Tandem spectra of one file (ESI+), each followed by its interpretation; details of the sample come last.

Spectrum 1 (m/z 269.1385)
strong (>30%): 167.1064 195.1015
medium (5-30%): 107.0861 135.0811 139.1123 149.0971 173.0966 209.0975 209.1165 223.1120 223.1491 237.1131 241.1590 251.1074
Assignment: Likely formula C14H20O5 ([M+H]+, ion C14H21O5+). Estimated probability 0.85. Retention 8.3 min.
Chance of each structure for C14H20O5 [M+H]+: COC(=O)CCc1oc(CCC(=O)OC)c(C)c1C (16%); COC(=O)CC1C2(C)CCCC1(C(=O)OC)CC2=O (6%); none of these (78%)
Peak assignments: 237.1131: C13H17O4+ loss of CH4O; 195.1015: C11H15O3+ loss of C3H6O2; 173.0966: C12H13O+ loss of C2H8O4; 167.1064: C10H15O2+; 149.0971: C10H13O+; 139.1123: C9H15O+; 135.0811: C9H11O+; 107.0861: C8H11+

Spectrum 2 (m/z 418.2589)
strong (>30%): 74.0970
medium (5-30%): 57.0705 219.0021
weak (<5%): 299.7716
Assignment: Ion formula probably C24H36NO5+. Another ion of the same compound would help confirm this. Estimated probability 0.54. Retention 8.3 min.
Peak assignments: 74.0970: C4H12N+; 57.0705: C4H9+

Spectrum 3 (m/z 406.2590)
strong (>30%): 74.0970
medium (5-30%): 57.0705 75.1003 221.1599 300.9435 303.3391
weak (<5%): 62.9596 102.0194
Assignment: Ion formula probably C23H36NO5+. A better scan would help confirm this. Estimated probability 0.85. Retention 8.7 min.
Peak assignments: 102.0194: C3H4NO3+; 74.0970: C4H12N+; 57.0705: C4H9+

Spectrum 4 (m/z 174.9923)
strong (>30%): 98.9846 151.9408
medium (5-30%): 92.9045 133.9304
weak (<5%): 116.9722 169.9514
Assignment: Reads as inorganic or metal-containing ion. Estimated probability 0.80. Retention 8.7 min.

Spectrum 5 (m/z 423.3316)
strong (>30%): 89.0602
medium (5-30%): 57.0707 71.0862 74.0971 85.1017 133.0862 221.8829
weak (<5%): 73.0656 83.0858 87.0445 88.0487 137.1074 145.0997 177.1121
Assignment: Tentatively CCCCCCCCCCOCCOCCOCCOCCOCCOCCO or a related isomer (C22H46O7, [M+H]+). Class: Organooxygen compounds. Estimated probability 0.59. Retention 9.9 min.
Chance of each structure for C22H46O7 [M+H]+: CCCCCCCCCCOCCOCCOCCOCCOCCOCCO (59%); none of these (41%)
Peak assignments: 133.0862: C6H13O3+; 89.0602: C4H9O2+; 87.0445: C4H7O2+; 85.1017: C6H13+; 83.0858: C6H11+; 73.0656: C4H9O+; 71.0862: C5H11+; 57.0707: C4H9+

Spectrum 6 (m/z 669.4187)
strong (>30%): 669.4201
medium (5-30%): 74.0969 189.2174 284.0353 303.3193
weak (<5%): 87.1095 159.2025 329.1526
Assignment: The ion is C34H62NaO11+. Another ion of the same compound would help confirm this. Retention 10.0 min.

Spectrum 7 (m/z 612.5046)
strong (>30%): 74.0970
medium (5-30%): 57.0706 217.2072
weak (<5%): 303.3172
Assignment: Ion formula probably C32H70NO9+. The call may need more than this one scan. Estimated probability 0.82. Retention 10.5 min.
Peak assignments: 57.0706: C4H9+

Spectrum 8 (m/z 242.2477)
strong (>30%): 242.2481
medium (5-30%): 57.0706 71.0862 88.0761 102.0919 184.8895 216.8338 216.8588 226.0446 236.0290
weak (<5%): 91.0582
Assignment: Ion formula probably C15H32NO+. Retention 10.6 min.

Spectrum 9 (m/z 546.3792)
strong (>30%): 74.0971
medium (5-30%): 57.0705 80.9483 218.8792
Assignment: Ranked ion formulas (unconfirmed): C32H52NO6+ 0.50. Assuming C32H52NO6+: fragments: 74.0971 C4H12N+, 57.0705 C4H9+. Retention 10.7 min.

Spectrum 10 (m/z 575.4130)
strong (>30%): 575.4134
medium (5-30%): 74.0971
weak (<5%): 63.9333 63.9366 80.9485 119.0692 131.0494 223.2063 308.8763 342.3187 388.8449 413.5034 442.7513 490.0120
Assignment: Ion formula probably C29H60NaO9+. Another ion of the same compound would help confirm this. Retention 10.7 min.

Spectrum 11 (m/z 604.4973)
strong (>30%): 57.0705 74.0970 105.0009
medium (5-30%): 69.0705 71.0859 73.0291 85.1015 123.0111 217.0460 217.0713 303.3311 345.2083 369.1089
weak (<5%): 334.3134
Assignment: Ion formula probably C34H70NO5S+. Estimated probability 0.64. Retention 11.3 min.
Peak assignments: 123.0111: C3H7O3S+; 105.0009: C3H5O2S+; 85.1015: C6H13+; 73.0291: C3H5O2+; 71.0859: C5H11+; 69.0705: C5H9+; 57.0705: C4H9+

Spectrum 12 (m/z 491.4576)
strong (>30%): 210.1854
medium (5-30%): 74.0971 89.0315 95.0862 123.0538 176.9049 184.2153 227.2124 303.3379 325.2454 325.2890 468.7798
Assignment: The ion is C31H59N2O2+. A better scan would help confirm this. Estimated probability 0.93. Retention 11.5 min.
Peak assignments: 227.2124: C13H27N2O+; 210.1854: C13H24NO+; 95.0862: C7H11+; 74.0971: C4H12N+

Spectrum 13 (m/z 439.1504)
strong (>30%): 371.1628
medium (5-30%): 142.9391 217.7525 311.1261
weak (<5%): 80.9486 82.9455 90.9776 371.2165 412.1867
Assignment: Ranked ion formulas (unconfirmed): C26H24NaO5+ 0.21. Retention 13.6 min.

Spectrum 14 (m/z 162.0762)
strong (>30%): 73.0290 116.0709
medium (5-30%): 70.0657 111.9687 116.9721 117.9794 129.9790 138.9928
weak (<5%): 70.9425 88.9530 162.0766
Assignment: Ion formula probably C6H12NO4+. The call may need more than this one scan. Estimated probability 0.84. Retention 14.0 min.
Peak assignments: 162.0766: C6H12NO4+ precursor; 116.0709: C5H10NO2+ loss of CH2O2; 73.0290: C3H5O2+ loss of C3H7NO2; 70.0657: C4H8N+ loss of C2H4O4

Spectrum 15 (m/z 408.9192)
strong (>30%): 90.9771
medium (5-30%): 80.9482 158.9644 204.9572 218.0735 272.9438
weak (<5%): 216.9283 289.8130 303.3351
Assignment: Reads as inorganic or metal-containing ion. Estimated probability 0.80. Retention 14.0 min.

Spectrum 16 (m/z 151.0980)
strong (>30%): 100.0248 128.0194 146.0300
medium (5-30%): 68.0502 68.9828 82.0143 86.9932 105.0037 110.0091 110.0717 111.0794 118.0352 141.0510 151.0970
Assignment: The ion is C7H11N4+. A better scan would help confirm this. Some main peaks are unassigned, so the spectrum may be mixed. Retention 14.3 min.

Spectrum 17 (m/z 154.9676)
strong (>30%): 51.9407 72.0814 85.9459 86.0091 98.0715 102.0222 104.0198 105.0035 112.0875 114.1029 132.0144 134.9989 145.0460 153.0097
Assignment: Unknown. Retention 14.4 min.

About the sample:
Source given for the study: environmental samples
Mass spectrometer: Q Exactive HF
Preparation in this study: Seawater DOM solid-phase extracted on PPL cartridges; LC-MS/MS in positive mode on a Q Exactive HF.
Material: seawater dissolved organic matter
Method: LC-MS/MS positive mode, Q Exactive HF
Setting: ocean cast 43
Extract: PPL solid-phase extraction
Project: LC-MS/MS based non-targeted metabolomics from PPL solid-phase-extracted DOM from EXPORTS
